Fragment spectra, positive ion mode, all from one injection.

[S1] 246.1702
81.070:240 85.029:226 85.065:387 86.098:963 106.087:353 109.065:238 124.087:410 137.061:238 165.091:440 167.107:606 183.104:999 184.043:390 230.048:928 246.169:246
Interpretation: The ion is C12H24NO4+. Much of the strong signal is not assigned to this ion. Elutes at 1.5 min.

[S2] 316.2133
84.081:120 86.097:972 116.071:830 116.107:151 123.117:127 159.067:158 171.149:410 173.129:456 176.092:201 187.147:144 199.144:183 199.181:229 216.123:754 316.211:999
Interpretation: Tentative composition C16H30NO5+. This scan alone may not settle the call. Elutes at 1.5 min.
Candidates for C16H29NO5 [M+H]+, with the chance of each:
COC(=O)CCC(=O)OCCN1C(C)(C)CC(O)CC1(C)C, p=0.13
C=C(CC(=O)OC)OOCCN1C(C)(C)CC(O)CC1(C)C, p=0.12
other, p=0.75
Fragment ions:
316.211: C16H30NO5+ (precursor)
216.123: C10H18NO4+
176.092: C7H14NO4+
123.117: C9H15+
116.107: C6H14NO+
116.071: C5H10NO2+
86.097: C5H12N+
84.081: C5H10N+

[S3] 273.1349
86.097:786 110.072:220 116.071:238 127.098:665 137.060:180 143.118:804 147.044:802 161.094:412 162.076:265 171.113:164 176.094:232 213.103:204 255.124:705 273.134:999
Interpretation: Ion C14H17N4O2+, likely [M+H]+ of C14H16N4O2; structure open. Elutes at 1.5 min.
Fragment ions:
273.134: C14H17N4O2+ (precursor)
255.124: C14H15N4O+ (loss of H2O)
213.103: C13H13N2O+ (loss of CH4N2O)
176.094: C10H12N2O+•
161.094: C9H11N3+•
147.044: C9H7O2+
137.060: C8H9O2+
127.098: C5H11N4+
116.071: C5H10NO2+
110.072: C5H8N3+
86.097: C5H12N+

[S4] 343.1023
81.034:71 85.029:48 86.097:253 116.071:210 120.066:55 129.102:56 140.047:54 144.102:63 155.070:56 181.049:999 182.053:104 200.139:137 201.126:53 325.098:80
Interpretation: Neutral losses: C6H10O5 to 181.049. Low-mass fragments fit 129.102 C6H13N2O+, 120.066 C4H10NO3+, 116.071 C5H10NO2+, 86.097 C5H12N+, 81.034 C5H5O+. Elutes at 1.5 min.

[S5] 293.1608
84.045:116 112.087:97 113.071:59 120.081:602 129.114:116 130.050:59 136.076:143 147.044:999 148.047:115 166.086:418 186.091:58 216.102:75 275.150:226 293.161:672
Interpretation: Ion C14H21N4O3+, likely [M+H]+ of C14H20N4O3; structure open. Elutes at 1.5 min.
Candidates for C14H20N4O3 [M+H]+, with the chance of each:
N=C(N)NCC(O)CCNC(=O)C=Cc1ccc(O)cc1, p=0.44
NC(N)=NCCC(O)CNC(=O)C=Cc1ccc(O)cc1, p=0.09
other, p=0.47
Fragment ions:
293.161: C14H21N4O3+ (precursor)
275.150: C14H19N4O2+ (loss of H2O)
216.102: C13H14NO2+ (loss of CH7N3O)
186.091: C12H12NO+
166.086: C9H12NO2+
147.044: C9H7O2+
136.076: C8H10NO+
130.050: C5H8NO3+
129.114: C5H13N4+
120.081: C8H10N+
113.071: C5H9N2O+
112.087: C5H10N3+
84.045: C4H6NO+

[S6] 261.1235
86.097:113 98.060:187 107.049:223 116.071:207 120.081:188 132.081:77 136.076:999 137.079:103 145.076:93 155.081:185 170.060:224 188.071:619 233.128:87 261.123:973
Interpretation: [M+H]+ of C14H16N2O3; a weak lead is cyclo(tyrosyl-prolyl), O=C1NC(Cc2ccc(O)cc2)C(=O)N2CCCC12 or something close to it. Elutes at 1.6 min.
Candidates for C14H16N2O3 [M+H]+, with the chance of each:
cyclo(tyrosyl-prolyl), O=C1NC(Cc2ccc(O)cc2)C(=O)N2CCCC12, p=0.62
O=C1NC2CCCN(C2=O)C1Cc1ccc(O)cc1, p=0.07
other, p=0.31
Fragment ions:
261.123: C14H17N2O3+ (precursor)
233.128: C13H17N2O2+ (loss of CO)
188.071: C11H10NO2+ (loss of C3H7NO)
170.060: C11H8NO+ (loss of C3H9NO2)
155.081: C7H11N2O2+
145.076: C9H9N2+
136.076: C8H10NO+
132.081: C9H10N+
120.081: C8H10N+
116.071: C5H10NO2+
107.049: C7H7O+
98.060: C5H8NO+
86.097: C5H12N+

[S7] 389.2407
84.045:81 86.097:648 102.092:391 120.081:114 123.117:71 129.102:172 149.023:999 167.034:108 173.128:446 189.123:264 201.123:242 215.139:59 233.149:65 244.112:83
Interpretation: Low-mass fragments fit 129.102 C6H13N2O+, 123.117 C9H15+, 120.081 C8H10N+, 102.092 C5H12NO+, 86.097 C5H12N+, 84.045 C4H6NO+. Elutes at 1.6 min.

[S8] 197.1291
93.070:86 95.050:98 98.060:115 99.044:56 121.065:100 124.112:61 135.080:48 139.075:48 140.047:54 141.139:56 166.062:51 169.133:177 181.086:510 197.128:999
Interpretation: Tentative composition C10H17N2O2+. Elutes at 1.5 min.
Fragment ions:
197.128: C10H17N2O2+ (precursor)
169.133: C9H17N2O+ (loss of CO)
141.139: C8H17N2+ (loss of C2O2)
139.075: C8H11O2+ (loss of C2H6N2)
124.112: C8H14N+ (loss of C2H3NO2)
121.065: C8H9O+ (loss of C2H8N2O)
99.044: C5H7O2+ (loss of C5H10N2)
98.060: C5H8NO+ (loss of C5H9NO)
95.050: C6H7O+
93.070: C7H9+

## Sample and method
Listed for the study as a whole: Homo sapiens, environmental samples
MS platform: Orbitrap (Q-Exactive)
Preparation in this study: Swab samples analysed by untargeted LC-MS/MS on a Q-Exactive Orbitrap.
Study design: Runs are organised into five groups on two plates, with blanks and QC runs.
Material: swab
Repository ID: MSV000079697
